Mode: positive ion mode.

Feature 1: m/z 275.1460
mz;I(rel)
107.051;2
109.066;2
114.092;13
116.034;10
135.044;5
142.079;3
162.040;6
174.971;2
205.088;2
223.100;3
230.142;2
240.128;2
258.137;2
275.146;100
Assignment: Ion formula probably C11H24NaO6+. Another ion of the same compound would help confirm this. RT = 1.6 min

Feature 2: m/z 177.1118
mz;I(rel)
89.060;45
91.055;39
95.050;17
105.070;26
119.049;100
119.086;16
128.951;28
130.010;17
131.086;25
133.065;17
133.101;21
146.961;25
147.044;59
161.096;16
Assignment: Ion formula probably C8H17O4+. Possibly formed in the source. Some main peaks are unassigned, so the spectrum may be mixed. RT = 1.6 min

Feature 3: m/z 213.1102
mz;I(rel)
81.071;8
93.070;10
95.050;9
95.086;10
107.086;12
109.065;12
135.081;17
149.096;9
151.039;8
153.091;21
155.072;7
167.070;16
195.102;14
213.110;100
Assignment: Ion formula probably C9H18NaO4+. This spectrum alone may not be enough to confirm it. RT = 1.6 min

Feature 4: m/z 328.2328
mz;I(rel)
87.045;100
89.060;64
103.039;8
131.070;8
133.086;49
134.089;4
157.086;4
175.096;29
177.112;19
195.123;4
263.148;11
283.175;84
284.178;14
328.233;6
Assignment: Ion C14H34NO7+, likely [M+NH4]+ of C14H30O7; structure open. Class: Organooxygen compounds. (p = 0.78). RT = 1.7 min.
Possible structures for C14H30O7 [M+NH4]+ (probability): CCOCCOCCOCCOCCOCCOCCO: 0.30 | 2-[2-[2-[2-(2,2-diethoxyethoxy)ethoxy]ethoxy]ethoxy]ethanol, CCOC(COCCOCCOCCOCCO)OCC: 0.03 | something else: 0.67
Annotated peaks: 328.233: precursor | 283.175: C12H27O7+ (C2H7N lost) | 177.112: C8H17O4+ | 175.096: C8H15O4+ | 157.086: C8H13O3+ | 131.070: C6H11O3+ | 103.039: C4H7O3+ | 89.060: C4H9O2+ | 87.045: C4H7O2+

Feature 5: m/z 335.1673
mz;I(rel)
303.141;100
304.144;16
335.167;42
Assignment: Ion C13H28NaO8+, likely [M+Na]+ of C13H28O8; structure open. Another ion of the same compound would help confirm this. (p = 0.82). RT = 1.7 min.
Annotated peaks: 335.167: precursor | 303.141: C12H24NaO7+ (CH4O lost)

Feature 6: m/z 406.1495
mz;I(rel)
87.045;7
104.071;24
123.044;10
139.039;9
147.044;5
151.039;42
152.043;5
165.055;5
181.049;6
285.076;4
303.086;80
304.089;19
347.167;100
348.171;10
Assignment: Ion C20H24NO8+, likely [M+H]+ of C20H23NO8; structure open. (p = 0.75). RT = 1.7 min.
Possible structures for C20H23NO8 [M+H]+ (probability): O=C(O)CCCNCc1c(O)cc(O)c2c1OC(c1ccc(O)c(O)c1)C(O)C2 (in silico): 0.14 | something else: 0.86
Annotated peaks: 303.086: C16H15O6+ | 285.076: C16H13O5+ | 181.049: C9H9O4+ | 165.055: C9H9O3+ | 151.039: C8H7O3+ | 147.044: C9H7O2+ | 139.039: C7H7O3+ | 123.044: C7H7O2+ | 104.071: C4H10NO2+ | 87.045: C4H7O2+

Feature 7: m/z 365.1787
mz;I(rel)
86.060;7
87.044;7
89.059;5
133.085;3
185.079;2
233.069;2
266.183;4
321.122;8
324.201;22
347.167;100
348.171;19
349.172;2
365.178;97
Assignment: By mass alone: 89.059 C4H9O2+, 87.044 C4H7O2+, 86.060 C4H8NO+. RT = 1.7 min

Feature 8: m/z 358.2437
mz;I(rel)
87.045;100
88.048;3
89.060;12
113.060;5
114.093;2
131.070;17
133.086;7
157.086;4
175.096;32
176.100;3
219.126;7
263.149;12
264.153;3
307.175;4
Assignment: Ion formula probably C15H36NO8+. A better scan would help confirm this. (p = 0.67). RT = 1.7 min.
Annotated peaks: 263.149: C12H23O6+ (C3H13NO2 lost) | 175.096: C8H15O4+ | 131.070: C6H11O3+ | 113.060: C6H9O2+ | 89.060: C4H9O2+ | 87.045: C4H7O2+

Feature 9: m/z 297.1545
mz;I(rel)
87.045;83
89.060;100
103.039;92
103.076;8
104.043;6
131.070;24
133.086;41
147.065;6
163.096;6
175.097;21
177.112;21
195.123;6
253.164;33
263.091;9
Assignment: Probably not a sample metabolite as such: magnesium adduct ion, MgC17H23NO2+. (p = 0.78). RT = 1.7 min

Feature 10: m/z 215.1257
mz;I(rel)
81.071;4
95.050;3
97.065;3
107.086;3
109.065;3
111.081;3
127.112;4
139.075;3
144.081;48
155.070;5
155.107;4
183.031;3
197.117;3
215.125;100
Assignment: By mass alone: 155.070 C8H11O3+. RT = 1.7 min

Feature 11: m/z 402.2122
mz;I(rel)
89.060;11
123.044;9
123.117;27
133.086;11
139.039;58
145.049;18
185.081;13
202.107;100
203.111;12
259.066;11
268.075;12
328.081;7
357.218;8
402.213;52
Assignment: Ion C19H32NO8+, likely [M+H]+ of C19H31NO8; structure open. (p = 0.90). RT = 1.8 min.
Possible structures for C19H31NO8 [M+H]+ (probability): CC1(C)CC(OC(=O)CCC(=O)O)CC(C)(C)N1CCOC(=O)CCC(=O)O (in silico): 0.21 | something else: 0.79
Annotated peaks: 402.213: precursor | 202.107: C9H16NO4+ | 185.081: C9H13O4+ | 145.049: C6H9O4+ | 139.039: C7H7O3+ | 123.117: C9H15+ | 123.044: C7H7O2+ | 89.060: C4H9O2+

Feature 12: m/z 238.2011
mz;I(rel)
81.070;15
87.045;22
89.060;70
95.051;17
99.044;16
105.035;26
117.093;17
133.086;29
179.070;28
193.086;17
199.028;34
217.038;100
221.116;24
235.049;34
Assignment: Ion C11H28NO4+, likely [M+NH4]+ of C11H24O4; structure open. Some main peaks are unassigned, so the spectrum may be mixed. RT = 1.8 min

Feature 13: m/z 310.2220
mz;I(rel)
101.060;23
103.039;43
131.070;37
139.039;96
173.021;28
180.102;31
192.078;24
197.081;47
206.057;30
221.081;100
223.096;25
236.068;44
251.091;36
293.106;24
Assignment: Ion formula probably C14H32NO6+. Another ion of the same compound would help confirm this. Some main peaks are unassigned, so the spectrum may be mixed. RT = 1.8 min

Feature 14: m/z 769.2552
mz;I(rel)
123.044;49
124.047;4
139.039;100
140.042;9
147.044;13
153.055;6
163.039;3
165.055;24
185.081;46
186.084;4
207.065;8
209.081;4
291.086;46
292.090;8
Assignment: Ion formula probably C35H45O19+. (p = 0.67). RT = 1.8 min.
Annotated peaks: 291.086: C15H15O6+ | 207.065: C11H11O4+ | 185.081: C9H13O4+ | 165.055: C9H9O3+ | 153.055: C8H9O3+ | 147.044: C9H7O2+ | 139.039: C7H7O3+ | 123.044: C7H7O2+

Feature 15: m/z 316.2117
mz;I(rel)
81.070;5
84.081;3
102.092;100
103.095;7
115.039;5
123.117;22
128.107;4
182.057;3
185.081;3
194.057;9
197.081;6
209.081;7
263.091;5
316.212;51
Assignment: Ion C16H30NO5+, likely [M+H]+ of C16H29NO5; structure open. (p = 0.82). RT = 1.8 min.
Possible structures for C16H29NO5 [M+H]+ (probability): COC(=O)CCC(=O)OCCN1C(C)(C)CC(O)CC1(C)C: 0.13 | something else: 0.87
Annotated peaks: 316.212: precursor | 128.107: C7H14NO+ | 123.117: C9H15+ | 115.039: C5H7O3+ | 102.092: C5H12NO+ | 81.070: C6H9+

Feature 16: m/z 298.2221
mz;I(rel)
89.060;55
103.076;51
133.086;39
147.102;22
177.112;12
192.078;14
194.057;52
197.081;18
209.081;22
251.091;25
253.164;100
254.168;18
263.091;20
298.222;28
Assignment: Ion C13H32NO6+, likely [M+NH4]+ of C13H28O6; structure open. (p = 0.79). RT = 1.8 min.
Annotated peaks: 298.222: precursor | 253.164: C11H25O6+ (C2H7N lost) | 147.102: C7H15O3+ | 103.076: C5H11O2+ | 89.060: C4H9O2+

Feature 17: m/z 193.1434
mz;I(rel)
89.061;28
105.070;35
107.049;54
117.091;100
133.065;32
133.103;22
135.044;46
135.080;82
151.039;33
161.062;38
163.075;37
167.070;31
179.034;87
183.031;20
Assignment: Ion C9H21O4+, likely [M+H]+ of C9H20O4; structure open. Some main peaks are unassigned, so the spectrum may be mixed. RT = 1.8 min

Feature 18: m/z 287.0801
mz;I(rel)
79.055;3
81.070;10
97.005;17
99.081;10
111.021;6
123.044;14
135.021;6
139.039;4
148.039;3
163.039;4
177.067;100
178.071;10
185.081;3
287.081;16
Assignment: Likely CCC1(COP(C)(=O)OC)COP(C)(=O)OC1 (C9H20O6P2, [M+H]+). (p = 0.76). RT = 1.8 min.
Possible structures for C9H20O6P2 [M+H]+ (probability): CCC1(COP(C)(=O)OC)COP(C)(=O)OC1: 0.76 | something else: 0.24
Annotated peaks: 287.081: precursor | 177.067: C7H14O3P+ (*CC1(CC)COP(C)(=O)OC1) | 135.021: C4H8O3P+ | 123.044: C7H7O2+ | 111.021: C2H8O3P+ | 99.081: C6H11O+ | 97.005: CH6O3P+ | 81.070: C6H9+

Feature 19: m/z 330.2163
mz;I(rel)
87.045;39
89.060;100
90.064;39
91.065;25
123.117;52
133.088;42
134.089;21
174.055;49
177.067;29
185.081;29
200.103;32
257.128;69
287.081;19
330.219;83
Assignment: By mass alone: 123.117 C9H15+, 89.060 C4H9O2+, 87.045 C4H7O2+. Often a marker: 89.060 (polyethylene glycol unit); isomers are possible. RT = 1.8 min

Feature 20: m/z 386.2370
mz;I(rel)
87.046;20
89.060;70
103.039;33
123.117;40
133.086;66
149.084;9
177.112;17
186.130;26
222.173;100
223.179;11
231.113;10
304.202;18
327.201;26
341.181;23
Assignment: Ion C16H36NO9+, likely [M+NH4]+ of C16H32O9; structure open. A better scan would help confirm this. (p = 0.73). RT = 1.9 min.
Annotated peaks: 341.181: C14H29O9+ (C2H7N lost) | 327.201: C14H31O8+ (C2H5NO lost) | 177.112: C8H17O4+ | 123.117: C9H15+ | 103.039: C4H7O3+ | 89.060: C4H9O2+

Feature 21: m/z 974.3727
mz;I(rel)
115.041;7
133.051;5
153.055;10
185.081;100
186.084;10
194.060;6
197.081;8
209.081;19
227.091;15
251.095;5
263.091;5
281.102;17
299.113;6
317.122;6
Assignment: Ion formula probably C40H64NO26+. (p = 0.67). RT = 1.9 min.
Annotated peaks: 317.122: C14H21O8+ | 299.113: C14H19O7+ | 281.102: C14H17O6+ | 263.091: C14H15O5+ | 227.091: C11H15O5+ | 209.081: C11H13O4+ | 197.081: C10H13O4+ | 194.060: C13H8NO+ | 185.081: C9H13O4+ | 153.055: C8H9O3+

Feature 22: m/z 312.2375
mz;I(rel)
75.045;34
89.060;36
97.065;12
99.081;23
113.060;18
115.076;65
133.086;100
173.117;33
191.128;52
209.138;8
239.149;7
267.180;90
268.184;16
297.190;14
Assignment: Ion C14H34NO6+, likely [M+NH4]+ of C14H30O6; structure open. (p = 0.77). RT = 1.9 min.
Annotated peaks: 267.180: C12H27O6+ (C2H7N lost) | 239.149: C10H23O6+ (C4H11N lost) | 209.138: C9H21O5+ | 115.076: C6H11O2+ | 113.060: C6H9O2+ | 99.081: C6H11O+ | 97.065: C6H9O+ | 89.060: C4H9O2+ | 75.045: C3H7O2+

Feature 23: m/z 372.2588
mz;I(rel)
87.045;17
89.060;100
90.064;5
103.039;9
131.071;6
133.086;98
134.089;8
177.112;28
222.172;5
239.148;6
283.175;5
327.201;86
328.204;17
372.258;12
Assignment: Ion C16H38NO8+, likely [M+NH4]+ of C16H34O8; structure open. (p = 0.87). RT = 1.9 min.
Possible structures for C16H34O8 [M+NH4]+ (probability): CCOCCOCCOCCOCCOCCOCCOCCO: 0.30 | CCC(O)COCCOCCOCCOCCOCCOCCO: 0.05 | something else: 0.65
Annotated peaks: 372.258: precursor | 327.201: C14H31O8+ (C2H7N lost) | 283.175: C12H27O7+ (C4H11NO lost) | 239.148: C10H23O6+ | 177.112: C8H17O4+ | 131.071: C6H11O3+ | 103.039: C4H7O3+ | 89.060: C4H9O2+ | 87.045: C4H7O2+

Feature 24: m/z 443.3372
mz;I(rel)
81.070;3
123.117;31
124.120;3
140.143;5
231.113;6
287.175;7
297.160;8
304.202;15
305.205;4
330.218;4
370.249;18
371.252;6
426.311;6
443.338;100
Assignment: [M+H]+ of C26H42N4O2; probably CC1(C)CC(NC(=O)c2cccc(C(=O)NC3CC(C)(C)NC(C)(C)C3)c2)CC(C)(C)N1 or a near isomer. (p = 0.74). RT = 1.9 min.
Possible structures for C26H42N4O2 [M+H]+ (probability): CC1(C)CC(NC(=O)c2cccc(C(=O)NC3CC(C)(C)NC(C)(C)C3)c2)CC(C)(C)N1: 0.36 | CC1(C)CC(NC(=O)c2ccc(C(=O)NC3CC(C)(C)NC(C)(C)C3)cc2)CC(C)(C)N1: 0.25 | something else: 0.39
Annotated peaks: 443.338: precursor | 426.311: C26H40N3O2+ (NH3 lost) | 370.249: C22H32N3O2+ (C4H11N lost) | 330.218: C19H28N3O2+ | 304.202: C17H26N3O2+ | 287.175: C17H23N2O2+ | 231.113: C13H15N2O2+ | 140.143: C9H18N+ | 123.117: C9H15+ | 81.070: C6H9+

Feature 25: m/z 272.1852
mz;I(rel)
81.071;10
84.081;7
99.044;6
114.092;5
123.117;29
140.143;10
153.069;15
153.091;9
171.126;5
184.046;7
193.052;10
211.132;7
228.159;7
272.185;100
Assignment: Ion formula probably C14H26NO4+. (p = 0.69). RT = 1.9 min.
Annotated peaks: 272.185: precursor | 228.159: C12H22NO3+ (C2H4O lost) | 211.132: C12H19O3+ (C2H7NO lost) | 153.091: C9H13O2+ | 140.143: C9H18N+ | 123.117: C9H15+ | 114.092: C6H12NO+ | 99.044: C5H7O2+ | 84.081: C5H10N+ | 81.071: C6H9+

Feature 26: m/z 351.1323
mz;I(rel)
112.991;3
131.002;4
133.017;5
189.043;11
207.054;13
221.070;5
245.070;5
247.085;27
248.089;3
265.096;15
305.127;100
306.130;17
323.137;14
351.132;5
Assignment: Neutral losses: CO to 323.137, CH2O2 to 305.127. RT = 1.9 min

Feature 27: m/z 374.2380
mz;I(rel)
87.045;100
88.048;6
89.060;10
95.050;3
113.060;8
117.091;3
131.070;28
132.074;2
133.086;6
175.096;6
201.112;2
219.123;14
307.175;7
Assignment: Ion formula probably C15H36NO9+. (p = 0.66). RT = 1.9 min.
Possible structures for C15H32O9 [M+NH4]+ (probability): COC(O)COCCOCCOCCOCCOCCOCCO: 0.41 | something else: 0.59
Annotated peaks: 307.175: C14H27O7+ (CH9NO2 lost) | 175.096: C8H15O4+ | 131.070: C6H11O3+ | 113.060: C6H9O2+ | 89.060: C4H9O2+ | 87.045: C4H7O2+

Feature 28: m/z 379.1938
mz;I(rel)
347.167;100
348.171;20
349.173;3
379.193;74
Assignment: Ion formula probably C22H24FN4O+. (p = 0.56). RT = 2.0 min.
Annotated peaks: 379.193: precursor | 347.167: C21H20FN4+ (CH4O lost)

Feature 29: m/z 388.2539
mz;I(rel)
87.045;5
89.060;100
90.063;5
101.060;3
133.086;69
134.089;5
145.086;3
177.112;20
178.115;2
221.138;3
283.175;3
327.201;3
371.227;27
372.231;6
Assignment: Likely Octaethylene glycol, OCCOCCOCCOCCOCCOCCOCCOCCO (C16H34O9, [M+NH4]+). (p = 0.90). RT = 2.0 min.
Possible structures for C16H34O9 [M+NH4]+ (probability): Octaethylene glycol, OCCOCCOCCOCCOCCOCCOCCOCCO: 0.90 | something else: 0.10
Annotated peaks: 371.227: C16H35O9+ (NH3 lost) | 177.112: C8H17O4+ (*CCOCCOCCOCCO) | 89.060: C4H9O2+ (*CCOCCO) | 87.045: C4H7O2+

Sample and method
Listed for the study as a whole: Homo sapiens, environmental samples
Mass spectrometer: Orbitrap (Q-Exactive)
Preparation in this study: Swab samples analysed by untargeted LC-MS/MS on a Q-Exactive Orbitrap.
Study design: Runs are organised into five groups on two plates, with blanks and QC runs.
This injection: material: swab
Repository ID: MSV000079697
